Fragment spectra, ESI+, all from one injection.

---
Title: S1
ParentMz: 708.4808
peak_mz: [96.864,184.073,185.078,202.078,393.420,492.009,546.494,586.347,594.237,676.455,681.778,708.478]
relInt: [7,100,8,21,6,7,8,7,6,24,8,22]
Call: Best ion formula, uncertain: C36H71NO10P+. A better scan would help confirm this. Confidence 0.70. It comes off at 315 s. CE 23.
Assigned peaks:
- 708.478: C36H71NO10P+ (precursor)
- 676.455: C35H67NO9P+ (CH4O lost)
- 184.073: C5H15NO4P+

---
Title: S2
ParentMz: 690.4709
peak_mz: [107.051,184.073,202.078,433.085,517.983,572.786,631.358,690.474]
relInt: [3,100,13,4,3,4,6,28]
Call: A weak lead: PS 30:0, C36H70NO10P, [M+H-H2O]+. Confidence 0.61. It comes off at 316 s. CE 23.
Assigned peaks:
- 690.474: C36H69NO9P+ (precursor)
- 184.073: C5H15NO4P+

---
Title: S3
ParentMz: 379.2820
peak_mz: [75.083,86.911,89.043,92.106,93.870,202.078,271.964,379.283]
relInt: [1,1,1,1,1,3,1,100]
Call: The ion is C21H40NaO4+. This ion alone may not settle the call. It comes off at 317 s. CE 23.

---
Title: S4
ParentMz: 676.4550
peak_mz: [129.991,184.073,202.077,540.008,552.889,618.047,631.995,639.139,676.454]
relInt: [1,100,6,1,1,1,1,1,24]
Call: Best ion formula, uncertain: C35H67NO9P+. Confidence 0.81. It comes off at 317 s. CE 23.
Assigned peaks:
- 676.454: C35H67NO9P+ (precursor)
- 184.073: C5H15NO4P+

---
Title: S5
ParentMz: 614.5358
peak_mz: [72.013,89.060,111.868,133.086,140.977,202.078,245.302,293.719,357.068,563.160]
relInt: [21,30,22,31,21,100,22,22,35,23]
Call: The ion is C36H72NO6+. A better scan would help confirm this. Much of the strong signal is not assigned to this ion. It comes off at 318 s. CE 23.

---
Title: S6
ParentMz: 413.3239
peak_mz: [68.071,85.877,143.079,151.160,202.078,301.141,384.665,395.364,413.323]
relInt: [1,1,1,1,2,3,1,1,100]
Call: The ion is C22H46NaO5+. This ion alone may not settle the call. It comes off at 318 s. CE 23.

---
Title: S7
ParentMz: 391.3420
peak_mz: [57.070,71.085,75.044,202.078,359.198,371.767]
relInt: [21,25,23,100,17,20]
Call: The ion is C22H47O5+. A better scan would help confirm this. The spectrum may be mixed. It comes off at 319 s. CE 23.

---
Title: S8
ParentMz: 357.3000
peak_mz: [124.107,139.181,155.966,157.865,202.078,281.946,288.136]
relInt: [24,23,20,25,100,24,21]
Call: Best ion formula, uncertain: C21H41O4+. A better scan would help confirm this. Much of the strong signal is not assigned to this ion. It comes off at 320 s. CE 23.

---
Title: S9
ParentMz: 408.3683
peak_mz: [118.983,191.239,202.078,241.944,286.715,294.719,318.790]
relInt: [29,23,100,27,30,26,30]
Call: Best ion formula, uncertain: C22H50NO5+. This ion alone may not settle the call. Much of the strong signal is not assigned to this ion. It comes off at 320 s. CE 23.

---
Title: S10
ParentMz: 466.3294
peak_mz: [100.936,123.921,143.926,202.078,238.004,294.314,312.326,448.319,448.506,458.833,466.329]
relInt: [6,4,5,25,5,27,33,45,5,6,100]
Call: C23H49NO6P+; most likely C23H48NO6P as [M+H]+. No structure assigned. Class: Glycerophospholipids. Confidence 0.82. It comes off at 321 s. CE 23.
Assigned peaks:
- 466.329: C23H49NO6P+ (precursor)
- 448.319: C23H47NO5P+ (H2O lost)
- 312.326: C20H42NO+

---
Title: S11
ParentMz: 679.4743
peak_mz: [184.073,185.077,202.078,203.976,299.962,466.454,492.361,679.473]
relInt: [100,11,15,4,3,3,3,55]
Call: Best ion formula, uncertain: C35H69NO9P+. The selected precursor is its M+1 isotope peak. Confidence 0.82. It comes off at 322 s. CE 23.

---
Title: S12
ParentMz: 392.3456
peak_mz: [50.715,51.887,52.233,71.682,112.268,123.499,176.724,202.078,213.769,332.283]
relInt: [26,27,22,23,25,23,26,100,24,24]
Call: Best ion formula, uncertain: C22H47O5+. The selected precursor is its M+1 isotope peak. It comes off at 322 s. CE 23.

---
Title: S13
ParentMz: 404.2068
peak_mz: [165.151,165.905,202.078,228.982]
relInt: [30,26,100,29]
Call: Best ion formula, uncertain: C22H30NO6+. Confidence 0.54. It comes off at 323 s. CE 23.
Assigned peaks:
- 202.078: C16H10+•
Candidates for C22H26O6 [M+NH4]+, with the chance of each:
- 30% Tofogliflozin, CCc1ccc(Cc2ccc3c(c2)C2(OC3)OC(CO)C(O)C(O)C2O)cc1
- 70% something else

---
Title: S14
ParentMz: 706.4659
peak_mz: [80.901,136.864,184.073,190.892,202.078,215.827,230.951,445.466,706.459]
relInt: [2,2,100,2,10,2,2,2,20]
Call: Best ion formula, uncertain: C36H69NO10P+. Confidence 0.57. It comes off at 323 s. CE 23.
Assigned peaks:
- 706.459: C36H69NO10P+ (precursor)
- 184.073: C5H15NO4P+

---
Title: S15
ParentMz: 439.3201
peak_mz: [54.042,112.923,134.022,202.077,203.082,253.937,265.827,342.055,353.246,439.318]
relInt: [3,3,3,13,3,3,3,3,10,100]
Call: Best ion formula, uncertain: C29H43O3+. A better scan would help confirm this. It comes off at 323 s. CE 23.

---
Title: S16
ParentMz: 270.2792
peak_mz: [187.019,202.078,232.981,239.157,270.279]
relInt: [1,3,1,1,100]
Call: Best ion formula, uncertain: C17H36NO+. A better scan would help confirm this. It comes off at 324 s. CE 23.

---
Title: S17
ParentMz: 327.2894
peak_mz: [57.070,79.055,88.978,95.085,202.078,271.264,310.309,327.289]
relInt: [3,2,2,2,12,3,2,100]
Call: Best ion formula, uncertain: C20H39O3+. A better scan would help confirm this. It comes off at 326 s. CE 23.

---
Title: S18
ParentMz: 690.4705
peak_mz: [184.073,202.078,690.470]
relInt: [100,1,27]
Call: A weak lead: PS 30:0, C36H70NO10P, [M+H-H2O]+. Confidence 0.62. It comes off at 326 s. CE 23.
Assigned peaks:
- 690.470: C36H69NO9P+ (precursor)
- 184.073: C5H15NO4P+

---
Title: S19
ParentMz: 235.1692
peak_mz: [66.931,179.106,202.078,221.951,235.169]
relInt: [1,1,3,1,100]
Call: Best ion formula, uncertain: C15H23O2+. May be an in-source fragment. It comes off at 326 s. CE 23.

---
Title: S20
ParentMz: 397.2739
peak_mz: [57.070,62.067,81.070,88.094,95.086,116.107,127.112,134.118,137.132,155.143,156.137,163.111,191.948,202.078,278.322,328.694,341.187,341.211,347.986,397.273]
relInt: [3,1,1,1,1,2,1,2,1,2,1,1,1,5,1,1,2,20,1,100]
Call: Best ion formula, uncertain: C26H37O3+. May be an in-source fragment. Confidence 0.60. It comes off at 327 s. CE 23.
Assigned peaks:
- 397.273: C26H37O3+ (precursor)
- 341.211: C22H29O3+ (C4H8 lost)
- 202.078: C16H10+•
- 163.111: C11H15O+
- 155.143: C10H19O+
- 137.132: C10H17+
- 127.112: C8H15O+
- 95.086: C7H11+
- 81.070: C6H9+
- 57.070: C4H9+

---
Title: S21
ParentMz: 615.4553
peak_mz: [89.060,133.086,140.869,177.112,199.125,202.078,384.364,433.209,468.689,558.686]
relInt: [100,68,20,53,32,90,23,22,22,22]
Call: Unassigned. The spectrum may be mixed. It comes off at 327 s. CE 23.

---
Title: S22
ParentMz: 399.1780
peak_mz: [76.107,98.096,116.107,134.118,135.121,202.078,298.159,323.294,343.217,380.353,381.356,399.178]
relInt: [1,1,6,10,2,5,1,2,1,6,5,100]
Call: Unassigned. It comes off at 327 s. CE 23.

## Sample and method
Source: Homo sapiens
MS platform: Thermo Orbitrap Exploris 240
Study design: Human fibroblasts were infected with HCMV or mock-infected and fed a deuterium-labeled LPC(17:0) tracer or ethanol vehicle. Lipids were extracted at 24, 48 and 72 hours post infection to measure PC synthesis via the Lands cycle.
Sample: material: cultured fibroblast cells; strain: HFF-hTERT fibroblasts; time: 24 hours post infection; treatment: HCMV infection (TB40/E-GFP)
Project: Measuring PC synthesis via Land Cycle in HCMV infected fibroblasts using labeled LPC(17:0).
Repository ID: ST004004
